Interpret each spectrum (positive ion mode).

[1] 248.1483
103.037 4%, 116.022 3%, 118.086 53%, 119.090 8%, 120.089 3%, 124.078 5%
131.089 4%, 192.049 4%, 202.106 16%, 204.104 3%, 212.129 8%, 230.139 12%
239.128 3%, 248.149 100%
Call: Ion C11H22NO5+, likely [M+H]+ of C11H21NO5; structure open. RT 2.2 min.
Fragment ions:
  m/z 103.037 C4H7O3+
  m/z 118.086 C5H12NO2+
  m/z 202.106 C9H16NO4+ (loss of C2H6O)
  m/z 230.139 C11H20NO4+ (loss of H2O)
  m/z 248.149 precursor

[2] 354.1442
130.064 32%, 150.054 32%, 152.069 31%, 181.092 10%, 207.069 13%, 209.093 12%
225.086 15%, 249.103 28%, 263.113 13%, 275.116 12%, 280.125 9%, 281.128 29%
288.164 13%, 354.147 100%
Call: By mass alone: 130.064 C9H8N+. Often a marker: 130.064 (indole methylene); isomers are possible. No formula scored well. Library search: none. RT 2.1 min.

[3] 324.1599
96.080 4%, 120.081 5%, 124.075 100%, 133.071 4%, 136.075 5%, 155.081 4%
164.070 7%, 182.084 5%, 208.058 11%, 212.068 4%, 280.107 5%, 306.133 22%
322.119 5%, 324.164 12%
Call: Candidate ion formulas, none certain: C17H23FNO4+ (score 0.72, explains 61%). If C17H23FNO4+: assigned ions: 208.058 C10H10NO4+, 164.070 C9H10NO2+. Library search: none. RT 2.1 min.

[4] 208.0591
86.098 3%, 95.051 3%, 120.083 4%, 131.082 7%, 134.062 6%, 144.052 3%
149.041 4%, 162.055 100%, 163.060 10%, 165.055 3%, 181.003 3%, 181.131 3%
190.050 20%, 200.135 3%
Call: Ion C10H10NO4+, likely [M+H]+ of C10H9NO4; structure open. This scan alone may not settle the call. RT 1.8 min.
Fragment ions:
  m/z 162.055 C9H8NO2+ (loss of CH2O2)
  m/z 190.050 C10H8NO3+ (loss of H2O)

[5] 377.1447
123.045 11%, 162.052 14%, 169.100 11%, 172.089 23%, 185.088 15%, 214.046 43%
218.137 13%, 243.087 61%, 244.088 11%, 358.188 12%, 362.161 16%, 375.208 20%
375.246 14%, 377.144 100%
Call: [M+H]+ of C17H20N4O6; best candidate, uncertain: Riboflavin, Cc1cc2nc3c(=O)[nH]c(=O)nc-3n(CC(O)C(O)C(O)CO)c2cc1C. RT 2.0 min.

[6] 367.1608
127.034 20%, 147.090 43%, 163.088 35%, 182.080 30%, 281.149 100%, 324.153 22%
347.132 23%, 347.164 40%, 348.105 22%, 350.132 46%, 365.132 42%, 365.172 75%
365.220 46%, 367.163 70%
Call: Neutral losses: NH3 to 350.132, HNCO to 324.153. No formula scored well. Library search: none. RT 1.8 min.

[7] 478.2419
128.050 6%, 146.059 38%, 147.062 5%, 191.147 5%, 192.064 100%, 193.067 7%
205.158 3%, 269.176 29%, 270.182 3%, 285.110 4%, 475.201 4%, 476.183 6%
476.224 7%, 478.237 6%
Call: Best ion formula, uncertain: C25H36NO8+. RT 2.0 min.
Fragment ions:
  m/z 128.050 C9H6N+
  m/z 146.059 C9H8NO+
  m/z 192.064 C10H10NO3+
  m/z 269.176 C18H23NO+•
  m/z 285.110 C17H17O4+
  m/z 478.237 precursor

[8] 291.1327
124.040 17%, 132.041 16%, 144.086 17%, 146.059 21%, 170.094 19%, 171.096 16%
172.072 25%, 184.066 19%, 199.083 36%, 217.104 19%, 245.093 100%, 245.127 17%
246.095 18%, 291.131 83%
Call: Ion C15H19N2O4+, likely [M+H]+ of C15H18N2O4; structure open. RT 2.0 min.

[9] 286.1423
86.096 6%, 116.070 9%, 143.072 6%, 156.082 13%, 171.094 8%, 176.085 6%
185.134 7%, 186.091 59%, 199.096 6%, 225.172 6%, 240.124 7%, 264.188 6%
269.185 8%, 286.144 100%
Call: Ion C17H20NO3+, likely [M+H]+ of C17H19NO3; structure open. RT 1.9 min.
Fragment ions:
  m/z 86.096 C5H12N+
  m/z 116.070 C5H10NO2+
  m/z 186.091 C12H12NO+
  m/z 286.144 precursor

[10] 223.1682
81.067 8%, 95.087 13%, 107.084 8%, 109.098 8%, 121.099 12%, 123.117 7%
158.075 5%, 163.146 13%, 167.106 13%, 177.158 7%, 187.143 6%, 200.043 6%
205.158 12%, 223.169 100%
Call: Neutral losses: H2O to 205.158, C4H8 to 167.106, C2H4O2 to 163.146. No formula scored well. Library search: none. RT 2.2 min.

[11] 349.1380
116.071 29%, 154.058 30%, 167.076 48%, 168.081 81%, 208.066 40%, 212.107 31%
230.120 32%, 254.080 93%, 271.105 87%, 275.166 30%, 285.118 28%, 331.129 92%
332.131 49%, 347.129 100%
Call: By mass alone: 116.071 C5H10NO2+. No formula scored well. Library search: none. RT 2.0 min.

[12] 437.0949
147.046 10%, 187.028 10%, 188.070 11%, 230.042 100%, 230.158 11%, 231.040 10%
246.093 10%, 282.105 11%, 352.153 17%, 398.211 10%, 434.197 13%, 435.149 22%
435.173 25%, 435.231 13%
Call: Ion C20H18N2NaO8+, likely [2M+Na]+ of C10H9NO4; structure open. Another ion of the same compound would help confirm this. RT 1.8 min.
Fragment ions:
  m/z 188.070 C11H10NO2+
  m/z 230.042 C10H9NNaO4+

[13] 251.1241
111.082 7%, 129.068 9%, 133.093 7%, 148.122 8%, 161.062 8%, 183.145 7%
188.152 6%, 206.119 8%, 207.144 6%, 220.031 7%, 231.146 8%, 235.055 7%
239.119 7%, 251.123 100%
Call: Best ion formula, uncertain: C12H20NaO4+. RT 2.1 min.

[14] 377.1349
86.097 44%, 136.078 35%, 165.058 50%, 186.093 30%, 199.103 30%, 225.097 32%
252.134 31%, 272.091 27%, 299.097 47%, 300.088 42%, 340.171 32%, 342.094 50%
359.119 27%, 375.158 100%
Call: No formula scored well. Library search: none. RT 1.8 min.

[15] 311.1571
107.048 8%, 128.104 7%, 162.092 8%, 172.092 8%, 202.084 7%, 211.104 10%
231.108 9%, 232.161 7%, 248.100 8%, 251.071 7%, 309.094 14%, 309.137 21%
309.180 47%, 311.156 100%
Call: No formula scored well. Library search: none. RT 1.8 min.

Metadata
Sample origin: Mus musculus
MS platform: Bruker impact HD (Q-TOF)
Preparation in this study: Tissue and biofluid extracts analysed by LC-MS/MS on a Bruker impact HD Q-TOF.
Material: feces
Time: embryonic day 17.5
Treatment: poly(I:C) (maternal immune stimulation)
Data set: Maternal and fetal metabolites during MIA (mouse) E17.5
